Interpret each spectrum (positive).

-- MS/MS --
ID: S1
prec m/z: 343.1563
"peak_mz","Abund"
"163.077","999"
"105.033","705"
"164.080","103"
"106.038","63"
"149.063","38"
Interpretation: Composition C20H23O5+; not identified further. A better scan would help confirm this. Eluted at 8.9 min.

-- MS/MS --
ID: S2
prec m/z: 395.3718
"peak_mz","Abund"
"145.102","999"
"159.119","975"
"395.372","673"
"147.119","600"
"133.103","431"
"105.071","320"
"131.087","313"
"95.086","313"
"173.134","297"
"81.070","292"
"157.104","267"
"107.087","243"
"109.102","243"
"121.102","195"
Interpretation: Small ions: 145.102 C11H13+, 107.087 C8H11+, 105.071 C8H9+, 95.086 C7H11+, 81.070 C6H9+. No formula scored well. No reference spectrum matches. Eluted at 7.9 min.

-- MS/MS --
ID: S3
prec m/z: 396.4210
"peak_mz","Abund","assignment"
"396.421","999","C26H54NO+ precursor"
"172.169","106","C10H22NO+"
"284.296","59","C18H38NO+"
"102.093","32",""
"200.201","32","C12H26NO+"
"88.076","28","C4H10NO+"
"144.139","25","C8H18NO+"
"145.099","22",""
"173.173","20",""
"228.231","19","C14H30NO+"
"147.117","16",""
"256.259","16",""
"109.101","16","C8H13+"
"146.102","15",""
Interpretation: Tentatively N-octyloctadecanamide, CCCCCCCCCCCCCCCCCC(=O)NCCCCCCCC or a related isomer (C26H53NO, [M+H]+). Eluted at 10.3 min.
Possible structures for C26H53NO [M+H]+ (probability): N-octyloctadecanamide, CCCCCCCCCCCCCCCCCC(=O)NCCCCCCCC (0.13); N-hexadecyldecanamide, CCCCCCCCCCCCCCCCNC(=O)CCCCCCCCC (0.12); 16-methyl-N-octylheptadecanamide, CCCCCCCCNC(=O)CCCCCCCCCCCCCCC(C)C (0.07); N,N-dioctyldecanamide, CCCCCCCCCC(=O)N(CCCCCCCC)CCCCCCCC (0.04); not listed (0.64)

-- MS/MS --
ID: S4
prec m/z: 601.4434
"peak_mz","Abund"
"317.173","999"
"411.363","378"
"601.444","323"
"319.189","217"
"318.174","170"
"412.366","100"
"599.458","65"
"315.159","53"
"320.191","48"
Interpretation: Candidate ion formulas, none certain: C32H61N2O8+ (score 0.11, explains 87%). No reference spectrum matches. Eluted at 10.2 min.

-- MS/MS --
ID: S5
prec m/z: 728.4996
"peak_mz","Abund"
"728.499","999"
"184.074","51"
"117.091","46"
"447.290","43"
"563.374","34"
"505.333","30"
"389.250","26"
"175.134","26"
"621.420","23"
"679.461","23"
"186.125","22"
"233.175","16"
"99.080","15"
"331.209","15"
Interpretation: Small ions: 117.091 C6H13O2+. No formula scored well. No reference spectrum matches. Eluted at 9.2 min.

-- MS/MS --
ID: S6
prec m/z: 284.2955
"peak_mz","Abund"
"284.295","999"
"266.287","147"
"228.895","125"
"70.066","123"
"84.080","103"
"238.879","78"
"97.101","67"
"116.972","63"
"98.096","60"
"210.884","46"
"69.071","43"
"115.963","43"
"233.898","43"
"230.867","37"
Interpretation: Likely formula C18H37NO ([M+H]+, ion C18H38NO+). Eluted at 9.3 min.

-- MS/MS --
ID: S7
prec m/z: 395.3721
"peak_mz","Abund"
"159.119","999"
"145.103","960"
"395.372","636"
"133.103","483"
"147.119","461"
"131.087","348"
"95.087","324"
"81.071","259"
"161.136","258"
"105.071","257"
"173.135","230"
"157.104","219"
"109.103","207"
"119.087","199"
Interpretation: Small ions: 131.087 C10H11+, 105.071 C8H9+. No formula scored well. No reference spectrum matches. Eluted at 7.8 min.

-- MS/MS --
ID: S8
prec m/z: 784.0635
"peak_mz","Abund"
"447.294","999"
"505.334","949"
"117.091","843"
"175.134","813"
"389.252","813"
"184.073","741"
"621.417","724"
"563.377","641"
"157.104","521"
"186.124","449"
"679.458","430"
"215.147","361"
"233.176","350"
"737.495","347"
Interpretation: Small ions: 117.091 C6H13O2+. No formula scored well. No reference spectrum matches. Eluted at 9.6 min.

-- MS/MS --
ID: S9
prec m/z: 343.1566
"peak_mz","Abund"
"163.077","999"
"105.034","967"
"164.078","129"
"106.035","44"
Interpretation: Composition C20H23O5+; not identified further. A better scan would help confirm this. Some main peaks are unassigned, so the spectrum may be mixed. Eluted at 8.7 min.

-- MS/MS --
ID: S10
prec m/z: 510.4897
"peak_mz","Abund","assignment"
"236.238","999","C16H30N+"
"264.269","280","C18H34N+"
"237.240","162",""
"254.249","126","C16H32NO+"
"224.239","104","C15H30N+"
"282.279","64","C18H36NO+"
"265.274","49",""
"252.272","39",""
"508.580","37",""
"255.253","35",""
Interpretation: Probably Cer 32:1;O2, C32H63NO3, as [M+H]+. Eluted at 10.3 min.

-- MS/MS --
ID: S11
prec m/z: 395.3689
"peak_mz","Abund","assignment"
"145.102","999","C11H13+"
"159.117","972","C12H15+"
"395.368","812","C29H47+ precursor"
"147.117","594","C11H15+"
"133.102","526","C10H13+"
"173.133","285","C13H17+"
"131.086","273","C10H11+"
"157.102","259","C12H13+"
"95.086","257","C7H11+"
"199.149","235","C15H19+"
"105.069","230","C8H9+"
"213.163","225","C16H21+"
"81.070","219","C6H9+"
"161.134","204",""
Interpretation: Ion formula probably C29H47+. Class: Steroids and steroid derivatives. Eluted at 9.2 min.
Possible structures (probability): Ikshusterol, CCC(CCC(C)C1CCC2C3C(O)C=C4CC(O)CCC4(C)C3CCC12C)C(C)C as [M+H-2H2O]+ (0.19); Stigmast-4-ene-3,6-diol, CCC(CCC(C)C1CCC2C3CC(O)C4=CC(O)CCC4(C)C3CCC12C)C(C)C as [M+H-2H2O]+ (0.04); CCC(CCC(C)C1CCC2C3C=CC4=CC=CCC4(C)C3CCC12C)C(C)C as [M+H]+ (0.04); not listed (0.73)

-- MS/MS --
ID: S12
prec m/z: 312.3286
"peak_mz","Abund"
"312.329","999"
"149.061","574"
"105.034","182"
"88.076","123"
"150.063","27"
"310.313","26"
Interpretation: Composition C20H42NO+; not identified further. A better scan would help confirm this. Eluted at 8.9 min.

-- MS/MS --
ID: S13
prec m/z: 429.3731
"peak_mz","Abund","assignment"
"165.091","999","C10H13O2+"
"177.091","215","C11H13O2+"
"191.107","166","C12H15O2+"
"149.096","162","C10H13O+"
"429.374","161","C29H49O2+ precursor"
"205.123","149","C13H17O2+"
"163.113","148",""
"166.095","123",""
"219.138","94","C14H19O2+"
"167.069","87",""
"179.107","74","C11H15O2+"
"151.074","67",""
"177.128","55","C12H17O+"
"137.096","54","C9H13O+"
Interpretation: Ion formula probably C29H49O2+. Eluted at 10.2 min.
Possible structures (probability): Cc1c(C)c2c(c(C)c1O)C=CC(C)(CCCC(C)CCCC(C)CCCC(C)C)O2 as [M+H]+ (0.30); Tocopherylquinone, CC1=C(C)C(=O)C(CCC(C)(O)CCCC(C)CCCC(C)CCCC(C)C)=C(C)C1=O as [M+H-H2O]+ (0.07); not listed (0.63)

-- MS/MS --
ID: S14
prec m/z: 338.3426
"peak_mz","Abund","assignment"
"135.117","999","C10H15+"
"338.344","990","C22H44NO+ precursor"
"97.101","901","C7H13+"
"83.086","859","C6H11+"
"121.102","692","C9H13+"
"100.076","676","C5H10NO+"
"95.085","635","C7H11+"
"149.133","614","C11H17+"
"114.092","613","C6H12NO+"
"111.081","579","C7H11O+"
"97.065","560","C6H9O+"
"128.107","519","C7H14NO+"
"69.070","458","C5H9+"
"107.085","434","C8H11+"
Interpretation: Likely formula C22H43NO ([M+H]+, ion C22H44NO+). Eluted at 9.2 min.

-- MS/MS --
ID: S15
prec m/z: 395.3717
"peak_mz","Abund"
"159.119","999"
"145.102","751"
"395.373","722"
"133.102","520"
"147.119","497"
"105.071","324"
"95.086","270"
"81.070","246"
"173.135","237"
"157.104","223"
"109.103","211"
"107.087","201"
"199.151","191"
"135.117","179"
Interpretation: Small ions: 135.117 C10H15+, 133.102 C10H13+, 107.087 C8H11+, 95.086 C7H11+, 81.070 C6H9+. No formula scored well. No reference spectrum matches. Eluted at 7.8 min.

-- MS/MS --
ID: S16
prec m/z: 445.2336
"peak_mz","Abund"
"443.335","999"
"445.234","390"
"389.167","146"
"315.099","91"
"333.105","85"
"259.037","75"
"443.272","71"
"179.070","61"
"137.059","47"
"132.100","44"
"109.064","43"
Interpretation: Composition C20H39NaO7P+; not identified further. Another ion of the same compound would help confirm this. Some main peaks are unassigned, so the spectrum may be mixed. Eluted at 10.0 min.

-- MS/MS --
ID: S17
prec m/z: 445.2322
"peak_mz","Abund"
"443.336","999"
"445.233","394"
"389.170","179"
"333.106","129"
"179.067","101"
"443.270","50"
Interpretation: Ion formula probably C20H39NaO7P+. Another ion of the same compound would help confirm this. Eluted at 9.8 min.

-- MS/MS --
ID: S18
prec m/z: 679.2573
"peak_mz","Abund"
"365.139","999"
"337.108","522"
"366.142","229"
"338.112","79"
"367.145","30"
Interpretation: Candidate ion formulas, none certain: C28H43N2O17+ (score 0.16, explains 88%); C31H44NaO15+ (score 0.12, explains 88%). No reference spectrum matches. Eluted at 8.1 min.

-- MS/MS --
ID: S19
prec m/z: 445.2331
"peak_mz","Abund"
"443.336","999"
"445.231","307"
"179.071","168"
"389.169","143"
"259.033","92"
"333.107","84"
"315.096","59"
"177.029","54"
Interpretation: Ion formula probably C20H39NaO7P+. Some main peaks are unassigned, so the spectrum may be mixed. Eluted at 9.7 min.

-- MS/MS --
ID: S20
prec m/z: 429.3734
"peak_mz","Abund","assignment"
"429.373","999","C29H49O2+ precursor"
"411.362","213","C29H47O+ loss of H2O"
"175.112","130","C12H15O+"
"159.117","88","C12H15+"
"393.352","88","C29H45+ loss of 2 H2O"
"95.085","65","C7H11+"
"157.101","53","C12H13+"
"412.368","53",""
"135.117","52","C10H15+"
"81.069","49","C6H9+"
"133.102","46","C10H13+"
"123.117","45","C9H15+"
"109.100","44",""
"145.102","42","C11H13+"
Interpretation: Tentatively CCC(CCC(C)C1CCC2C3C(=O)C=C4CC(O)CCC4(C)C3CCC12C)C(C)C or a related isomer (C29H48O2, [M+H]+). Class: Steroids and steroid derivatives. Eluted at 9.4 min.
Possible structures for C29H48O2 [M+H]+ (probability): CCC(CCC(C)C1CCC2C3C(=O)C=C4CC(O)CCC4(C)C3CCC12C)C(C)C (0.24); 6alpha-hydroxystigmast-4-en-3-one, CCC(CCC(C)C1CCC2C3CC(O)C4=CC(=O)CCC4(C)C3CCC12C)C(C)C (0.10); CCC(CCC(C)C1CCC2C3C(C=O)=C4CC(O)CCC4(C)C3CCC12C)C(C)C (0.05); not listed (0.61)

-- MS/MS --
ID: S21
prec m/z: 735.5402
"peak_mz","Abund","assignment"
"184.074","999","C5H15NO4P+"
"117.091","438","C6H13O2+"
"108.086","340",""
"175.132","323","C9H19O3+"
"157.124","289",""
"87.044","221","C4H7O2+"
"99.081","206","C6H11O+"
"233.175","201",""
"115.075","188","C6H11O2+"
"166.127","148",""
"137.107","144","C8H13N2+"
"185.076","122",""
"733.482","114",""
"79.066","89",""
Interpretation: Ion formula probably C42H76N2O6P+. A better scan would help confirm this. Eluted at 9.5 min.

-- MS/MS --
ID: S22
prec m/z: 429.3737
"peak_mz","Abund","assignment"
"165.091","999","C10H13O2+"
"191.108","239","C12H15O2+"
"177.091","216","C11H13O2+"
"205.123","214","C13H17O2+"
"429.372","191","C29H49O2+ precursor"
"163.113","181","C11H15O+"
"149.097","142","C10H13O+"
"167.070","127",""
"166.095","126",""
"219.137","123","C14H19O2+"
"151.077","78",""
"175.112","76","C12H15O+"
"137.096","71","C9H13O+"
"135.080","68","C9H11O+"
Interpretation: Ion formula probably C29H49O2+. Eluted at 10.2 min.
Possible structures (probability): Cc1c(C)c2c(c(C)c1O)C=CC(C)(CCCC(C)CCCC(C)CCCC(C)C)O2 as [M+H]+ (0.30); Tocopherylquinone, CC1=C(C)C(=O)C(CCC(C)(O)CCCC(C)CCCC(C)CCCC(C)C)=C(C)C1=O as [M+H-H2O]+ (0.07); not listed (0.63)

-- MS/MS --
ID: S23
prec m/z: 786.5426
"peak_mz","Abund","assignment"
"786.542","999","C44H78NNaO7P+ precursor"
"184.073","176",""
"447.293","59","C26H42NO3P+•"
"175.133","52","C9H19O3+"
"117.091","51","C6H13O2+"
"621.421","51",""
"505.332","48",""
"679.463","45",""
"389.256","44",""
"563.380","41",""
"186.125","36","C11H17NNa+"
"737.506","33",""
"233.173","25",""
"506.335","25",""
Interpretation: Ion formula probably C44H78NNaO7P+. Another ion of the same compound would help confirm this. Eluted at 9.6 min.

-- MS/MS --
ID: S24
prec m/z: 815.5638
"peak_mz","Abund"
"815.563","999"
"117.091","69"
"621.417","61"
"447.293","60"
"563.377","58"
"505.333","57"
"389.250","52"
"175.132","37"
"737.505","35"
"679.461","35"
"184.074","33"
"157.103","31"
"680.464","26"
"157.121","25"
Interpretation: No formula scored well. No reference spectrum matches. Eluted at 9.8 min.

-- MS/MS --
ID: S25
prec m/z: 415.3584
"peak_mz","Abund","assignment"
"415.357","999","C28H47O2+ precursor"
"397.348","320","C28H45O+ loss of H2O"
"379.337","158","C28H43+ loss of 2 H2O"
"175.113","146","C12H15O+"
"157.102","122",""
"253.199","119",""
"95.086","111","C7H11+"
"135.118","107","C10H15+"
"159.117","95","C12H15+"
"97.099","90",""
"398.348","79",""
"121.103","78",""
"133.101","73","C10H13+"
"161.130","73",""
Interpretation: Likely formula C28H46O2 ([M+H]+, ion C28H47O2+). Class: Steroids and steroid derivatives. Eluted at 9.2 min.
Possible structures for C28H46O2 [M+H]+ (probability): CC(C)C(C)CCC(C)C1CCC2C3C(C=O)=C4CC(O)CCC4(C)C3CCC12C (0.17); 7-Ketocampesterol, CC(C)C(C)CCC(C)C1CCC2C3C(=O)C=C4CC(O)CCC4(C)C3CCC12C (0.12); CCC(CCCC1CCC2C3C(=O)C=C4CC(O)CCC4(C)C3CCC12C)C(C)C (0.03); not listed (0.68)

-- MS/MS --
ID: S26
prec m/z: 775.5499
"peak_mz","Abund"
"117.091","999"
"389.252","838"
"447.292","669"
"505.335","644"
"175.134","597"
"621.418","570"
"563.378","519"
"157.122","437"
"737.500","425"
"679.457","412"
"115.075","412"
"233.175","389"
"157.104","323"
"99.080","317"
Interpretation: No formula scored well. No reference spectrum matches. Eluted at 9.6 min.

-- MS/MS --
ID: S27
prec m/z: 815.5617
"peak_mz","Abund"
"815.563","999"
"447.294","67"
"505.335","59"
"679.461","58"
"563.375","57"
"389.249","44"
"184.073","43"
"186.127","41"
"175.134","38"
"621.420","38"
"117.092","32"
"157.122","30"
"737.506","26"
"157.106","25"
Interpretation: Small ions: 117.092 C6H13O2+. No formula scored well. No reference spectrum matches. Eluted at 9.8 min.

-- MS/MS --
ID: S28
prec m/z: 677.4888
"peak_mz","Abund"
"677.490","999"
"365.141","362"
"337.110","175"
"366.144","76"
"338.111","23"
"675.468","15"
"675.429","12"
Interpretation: Candidate ion formulas, none certain: C35H70N2O8P+ (score 0.17, explains 90%). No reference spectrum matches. Eluted at 7.8 min.

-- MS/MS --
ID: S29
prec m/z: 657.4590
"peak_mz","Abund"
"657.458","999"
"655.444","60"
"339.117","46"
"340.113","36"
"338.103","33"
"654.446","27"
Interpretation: Ion formula probably C34H66NaO10+. A better scan would help confirm this. Eluted at 8.5 min.

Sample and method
Organism: Homo sapiens
Mass spectrometer: maXis
Preparation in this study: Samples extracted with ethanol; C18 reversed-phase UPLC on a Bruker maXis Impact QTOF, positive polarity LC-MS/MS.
Clinical group: healthy late preterm infant
Method: C18 RP-UPLC maXis Impact positive mode
Material: feces
Tags: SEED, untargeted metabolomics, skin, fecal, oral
